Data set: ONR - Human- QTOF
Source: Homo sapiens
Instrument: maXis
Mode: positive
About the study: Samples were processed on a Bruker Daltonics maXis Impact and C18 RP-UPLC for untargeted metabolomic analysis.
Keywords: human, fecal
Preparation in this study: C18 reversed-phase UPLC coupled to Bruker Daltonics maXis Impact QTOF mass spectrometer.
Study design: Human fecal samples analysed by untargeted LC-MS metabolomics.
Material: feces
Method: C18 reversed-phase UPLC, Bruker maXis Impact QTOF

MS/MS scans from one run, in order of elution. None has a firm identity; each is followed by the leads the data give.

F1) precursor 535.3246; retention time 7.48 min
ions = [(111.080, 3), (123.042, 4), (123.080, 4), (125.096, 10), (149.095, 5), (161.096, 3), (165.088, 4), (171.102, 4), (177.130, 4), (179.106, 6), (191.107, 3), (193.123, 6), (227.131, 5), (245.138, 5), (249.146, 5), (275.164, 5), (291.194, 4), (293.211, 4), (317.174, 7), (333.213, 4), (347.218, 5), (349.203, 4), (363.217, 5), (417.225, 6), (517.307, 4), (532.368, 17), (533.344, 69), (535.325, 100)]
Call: Ion formula probably C28H48NaO8+. This ion alone may not settle the call.

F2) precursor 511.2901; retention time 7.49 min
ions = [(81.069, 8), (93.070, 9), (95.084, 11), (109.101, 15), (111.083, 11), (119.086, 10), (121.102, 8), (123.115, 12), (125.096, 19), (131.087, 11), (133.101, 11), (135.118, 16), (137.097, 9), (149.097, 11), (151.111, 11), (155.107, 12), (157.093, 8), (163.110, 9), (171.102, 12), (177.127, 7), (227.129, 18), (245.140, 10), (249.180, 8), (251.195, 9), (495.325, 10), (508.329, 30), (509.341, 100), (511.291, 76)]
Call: Ion formula probably C27H43O9+. This spectrum alone may not be enough to confirm it.

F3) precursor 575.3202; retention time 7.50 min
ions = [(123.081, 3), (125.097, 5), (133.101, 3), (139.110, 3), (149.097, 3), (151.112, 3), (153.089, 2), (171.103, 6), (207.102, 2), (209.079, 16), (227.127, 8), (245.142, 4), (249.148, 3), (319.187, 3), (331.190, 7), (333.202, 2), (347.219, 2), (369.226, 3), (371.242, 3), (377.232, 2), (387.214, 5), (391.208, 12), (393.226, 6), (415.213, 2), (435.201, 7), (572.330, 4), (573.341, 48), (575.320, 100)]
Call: Low-mass fragments fit 151.112 C10H15O+, 133.101 C10H13+.

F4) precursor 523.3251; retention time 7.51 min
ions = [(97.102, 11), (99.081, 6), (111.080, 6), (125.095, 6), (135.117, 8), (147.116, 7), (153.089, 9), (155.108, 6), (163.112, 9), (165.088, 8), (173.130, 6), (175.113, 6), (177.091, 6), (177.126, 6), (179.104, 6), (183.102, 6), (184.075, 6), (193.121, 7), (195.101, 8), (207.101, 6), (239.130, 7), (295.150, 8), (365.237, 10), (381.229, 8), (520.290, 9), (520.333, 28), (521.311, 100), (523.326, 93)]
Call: Low-mass fragments fit 135.117 C10H15+, 111.080 C7H11O+.

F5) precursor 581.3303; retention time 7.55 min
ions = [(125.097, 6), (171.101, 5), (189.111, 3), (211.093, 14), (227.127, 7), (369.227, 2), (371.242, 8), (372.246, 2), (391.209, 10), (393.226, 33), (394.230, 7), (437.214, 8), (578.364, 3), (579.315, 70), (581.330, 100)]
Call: Ion formula C29H50NaO10+; adduct and structure open.

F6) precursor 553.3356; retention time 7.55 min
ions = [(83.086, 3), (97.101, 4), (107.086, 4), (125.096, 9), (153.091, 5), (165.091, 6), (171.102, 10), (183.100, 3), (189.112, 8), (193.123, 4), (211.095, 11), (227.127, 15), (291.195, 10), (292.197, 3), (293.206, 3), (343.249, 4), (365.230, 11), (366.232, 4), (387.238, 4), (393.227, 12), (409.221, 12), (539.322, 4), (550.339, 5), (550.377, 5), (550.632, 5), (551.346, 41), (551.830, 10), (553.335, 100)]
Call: Ion formula probably C28H50NaO9+. This scan alone may not settle the call.

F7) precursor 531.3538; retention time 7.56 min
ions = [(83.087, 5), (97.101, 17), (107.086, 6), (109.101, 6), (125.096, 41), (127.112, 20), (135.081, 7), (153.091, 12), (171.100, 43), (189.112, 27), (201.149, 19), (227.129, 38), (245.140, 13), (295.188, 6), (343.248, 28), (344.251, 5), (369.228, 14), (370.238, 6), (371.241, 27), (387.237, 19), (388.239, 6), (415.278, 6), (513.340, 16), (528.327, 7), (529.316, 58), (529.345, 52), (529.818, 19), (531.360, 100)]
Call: Low-mass fragments fit 153.091 C9H13O2+, 135.081 C9H11O+, 127.112 C8H15O+, 125.096 C8H13O+, 109.101 C8H13+, 97.101 C7H13+.

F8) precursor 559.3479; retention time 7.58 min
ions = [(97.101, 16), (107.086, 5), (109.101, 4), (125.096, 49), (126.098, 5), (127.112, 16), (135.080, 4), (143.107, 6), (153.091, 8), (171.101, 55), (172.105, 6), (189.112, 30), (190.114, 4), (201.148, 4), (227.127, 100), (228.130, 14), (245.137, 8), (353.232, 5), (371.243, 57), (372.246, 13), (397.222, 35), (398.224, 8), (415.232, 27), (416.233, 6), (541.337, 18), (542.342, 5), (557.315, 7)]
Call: Ion formula probably C29H51O10+.
Peaks:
m/z 97.101 C7H13+
m/z 107.086 C8H11+
m/z 125.096 C8H13O+
m/z 127.112 C8H15O+
m/z 143.107 C8H15O2+
m/z 153.091 C9H13O2+
m/z 171.101 C9H15O3+
m/z 189.112 C9H17O4+
m/z 201.148 C11H21O3+
m/z 227.127 C12H19O4+
m/z 245.137 C12H21O5+
m/z 353.232 C20H33O5+
m/z 371.243 C20H35O6+
m/z 397.222 C21H33O7+
m/z 415.232 C21H35O8+
m/z 541.337 C29H49O9+ (H2O lost)
